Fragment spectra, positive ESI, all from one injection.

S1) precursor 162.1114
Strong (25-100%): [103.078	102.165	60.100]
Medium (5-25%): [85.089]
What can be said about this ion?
Best ion formula, uncertain: C7H16NO3+. Much of the strong signal is not assigned to this ion. Retention time: 1.9 min.

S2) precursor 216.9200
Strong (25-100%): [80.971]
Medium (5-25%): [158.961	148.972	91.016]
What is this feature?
Reads as inorganic or metal-containing ion. A better scan would help confirm this. Estimated probability 0.78. Retention time: 1.7 min.

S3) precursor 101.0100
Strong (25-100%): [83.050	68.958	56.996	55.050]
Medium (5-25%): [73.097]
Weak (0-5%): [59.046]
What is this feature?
Reads as inorganic or metal-containing ion. A better scan would help confirm this. Estimated probability 0.78. Retention time: 1.4 min.

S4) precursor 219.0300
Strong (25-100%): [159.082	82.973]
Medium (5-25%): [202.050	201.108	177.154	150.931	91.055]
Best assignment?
Reads as inorganic or metal-containing ion. A better scan would help confirm this. Estimated probability 0.78. Retention time: 1.8 min.

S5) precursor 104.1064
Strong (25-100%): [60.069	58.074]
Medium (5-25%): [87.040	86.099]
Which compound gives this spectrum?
Best ion formula, uncertain: C5H14NO+. Much of the strong signal is not assigned to this ion. Retention time: 1.9 min.

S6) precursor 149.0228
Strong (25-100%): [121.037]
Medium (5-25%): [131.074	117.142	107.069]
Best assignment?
Best ion formula, uncertain: C8H5O3+. A better scan would help confirm this. Much of the strong signal is not assigned to this ion. Retention time: 0.4 min.

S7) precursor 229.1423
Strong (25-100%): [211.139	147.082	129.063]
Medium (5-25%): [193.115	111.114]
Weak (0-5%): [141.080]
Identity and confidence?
Best ion formula, uncertain: C12H21O4+. A better scan would help confirm this. Much of the strong signal is not assigned to this ion. Retention time: 0.1 min.

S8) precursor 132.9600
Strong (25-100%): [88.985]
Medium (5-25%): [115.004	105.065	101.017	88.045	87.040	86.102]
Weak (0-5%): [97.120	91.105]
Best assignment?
Reads as inorganic or metal-containing ion. A better scan would help confirm this. Estimated probability 0.78. Retention time: 1.3 min.

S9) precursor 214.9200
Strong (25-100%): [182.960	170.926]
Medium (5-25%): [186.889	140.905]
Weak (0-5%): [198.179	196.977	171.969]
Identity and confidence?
Reads as inorganic or metal-containing ion. A better scan would help confirm this. Estimated probability 0.78. Retention time: 1.6 min.

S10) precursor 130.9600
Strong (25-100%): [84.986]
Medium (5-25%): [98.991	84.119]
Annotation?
Reads as inorganic or metal-containing ion. Estimated probability 0.80. Retention time: 1.6 min.

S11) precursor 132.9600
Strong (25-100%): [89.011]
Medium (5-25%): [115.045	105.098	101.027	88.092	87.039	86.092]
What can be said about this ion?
Reads as inorganic or metal-containing ion. A better scan would help confirm this. Estimated probability 0.78. Retention time: 0.5 min.

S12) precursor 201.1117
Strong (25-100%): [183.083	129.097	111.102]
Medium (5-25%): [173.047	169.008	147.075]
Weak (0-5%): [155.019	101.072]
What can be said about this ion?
Best ion formula, uncertain: C10H17O4+. A better scan would help confirm this. Much of the strong signal is not assigned to this ion. Retention time: 0.5 min.

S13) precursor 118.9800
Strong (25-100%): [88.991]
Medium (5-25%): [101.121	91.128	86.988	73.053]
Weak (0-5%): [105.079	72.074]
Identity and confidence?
Reads as inorganic or metal-containing ion. A better scan would help confirm this. Estimated probability 0.78. Retention time: 0.3 min.

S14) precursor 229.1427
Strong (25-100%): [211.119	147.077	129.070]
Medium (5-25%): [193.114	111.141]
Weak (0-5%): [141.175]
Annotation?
Best ion formula, uncertain: C12H21O4+. A better scan would help confirm this. Much of the strong signal is not assigned to this ion. Retention time: 1.4 min.

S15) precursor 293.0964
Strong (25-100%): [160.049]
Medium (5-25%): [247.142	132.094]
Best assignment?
[M+H]+ of C10H16N2O8, probably EDTA, O=C(O)CN(CCN(CC(=O)O)CC(=O)O)CC(=O)O. Class: Carboxylic acids and derivatives. A better scan would help confirm this. Estimated probability 0.86. Retention time: 2.0 min.
Ranked candidates for C10H16N2O8 [M+H]+: EDTA, O=C(O)CN(CCN(CC(=O)O)CC(=O)O)CC(=O)O (0.86); something else (0.14)

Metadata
Sample origin: Homo sapiens
MS platform: LTQ Orbitrap Velos (Thermo Scientific)
Sample: material: maternal plasma
Title: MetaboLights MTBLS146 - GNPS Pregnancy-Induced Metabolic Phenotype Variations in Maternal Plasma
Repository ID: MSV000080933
